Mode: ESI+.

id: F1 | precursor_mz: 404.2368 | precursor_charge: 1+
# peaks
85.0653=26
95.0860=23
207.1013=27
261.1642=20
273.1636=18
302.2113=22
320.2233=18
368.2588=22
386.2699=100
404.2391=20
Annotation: Mass differences fit HCl to 368.2588. Small ions: 95.0860 C7H11+, 85.0653 C5H9O+. Formula: undetermined. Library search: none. Observed at 334 s.

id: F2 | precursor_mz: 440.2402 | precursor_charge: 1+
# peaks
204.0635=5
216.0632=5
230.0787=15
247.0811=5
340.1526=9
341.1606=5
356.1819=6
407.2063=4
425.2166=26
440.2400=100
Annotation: Formula: undetermined. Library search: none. Observed at 337 s.

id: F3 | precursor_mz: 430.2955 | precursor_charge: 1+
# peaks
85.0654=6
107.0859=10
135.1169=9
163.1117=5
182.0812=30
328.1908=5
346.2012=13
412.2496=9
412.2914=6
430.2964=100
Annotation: Best ion formula, uncertain: C26H40NO4+. (p = 0.84). Observed at 329 s.
Peaks: m/z 430.2964 C26H40NO4+ precursor; m/z 346.2012 C20H28NO4+ loss of C6H12; m/z 328.1908 C20H26NO3+; m/z 182.0812 C9H12NO3+; m/z 163.1117 C11H15O+; m/z 135.1169 C10H15+; m/z 107.0859 C8H11+; m/z 85.0654 C5H9O+

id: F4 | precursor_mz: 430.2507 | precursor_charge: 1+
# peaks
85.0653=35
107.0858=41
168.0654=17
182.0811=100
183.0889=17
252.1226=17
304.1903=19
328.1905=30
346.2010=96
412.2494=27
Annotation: Small ions: 107.0858 C8H11+, 85.0653 C5H9O+. Formula: undetermined. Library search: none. Observed at 327 s.

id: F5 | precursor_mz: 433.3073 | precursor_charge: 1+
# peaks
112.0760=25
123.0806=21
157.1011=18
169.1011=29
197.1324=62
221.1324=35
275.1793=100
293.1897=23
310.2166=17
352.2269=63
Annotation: Best ion formula, uncertain: C25H41N2O4+. Another ion of the same compound would help confirm this. (p = 0.79). Observed at 333 s.
Peaks: m/z 352.2269 C23H30NO2+ loss of C2H11NO2; m/z 221.1324 C17H17+; m/z 197.1324 C15H17+; m/z 169.1011 C13H13+; m/z 157.1011 C12H13+; m/z 123.0806 C8H11O+; m/z 112.0760 C6H10NO+

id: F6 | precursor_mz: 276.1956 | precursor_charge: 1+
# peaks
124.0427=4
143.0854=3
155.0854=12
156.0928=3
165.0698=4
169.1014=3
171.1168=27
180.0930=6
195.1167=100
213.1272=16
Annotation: Best ion formula, uncertain: C17H26NO2+. (p = 0.90). Observed at 335 s.
Peaks: m/z 213.1272 C15H17O+ loss of C2H9NO; m/z 195.1167 C15H15+ loss of C2H11NO2; m/z 171.1168 C13H15+

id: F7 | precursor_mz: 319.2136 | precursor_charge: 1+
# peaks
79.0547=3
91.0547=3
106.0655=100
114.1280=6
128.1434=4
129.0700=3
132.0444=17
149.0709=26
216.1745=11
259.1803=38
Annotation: Formula candidates: C17H27N4O2+, score 0.59. The first would be C17H26N4O2 as [M+H]+. Assuming C17H27N4O2+: peaks explained: 259.1803 C16H23N2O+, 216.1745 C15H22N+, 149.0709 C8H9N2O+, 132.0444 C8H6NO+, 128.1434 C8H18N+, 114.1280 C7H16N+, 106.0655 C7H8N+. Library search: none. Observed at 324 s.

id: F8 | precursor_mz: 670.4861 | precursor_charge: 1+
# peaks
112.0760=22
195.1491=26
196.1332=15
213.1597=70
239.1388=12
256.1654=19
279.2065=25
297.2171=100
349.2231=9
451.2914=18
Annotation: Formula: undetermined. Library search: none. Observed at 324 s.

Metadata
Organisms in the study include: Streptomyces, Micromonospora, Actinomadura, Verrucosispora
Mass spectrometer: Q Exactive
Preparation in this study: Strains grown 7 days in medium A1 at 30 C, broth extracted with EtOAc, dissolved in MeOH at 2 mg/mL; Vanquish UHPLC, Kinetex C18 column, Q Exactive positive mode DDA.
Medium: medium A1
Strain: PTE-034
Material: bacterial culture crude extract
Time: 7 days
Extract: ethyl acetate
Method: Q Exactive, C18, positive mode
Dataset: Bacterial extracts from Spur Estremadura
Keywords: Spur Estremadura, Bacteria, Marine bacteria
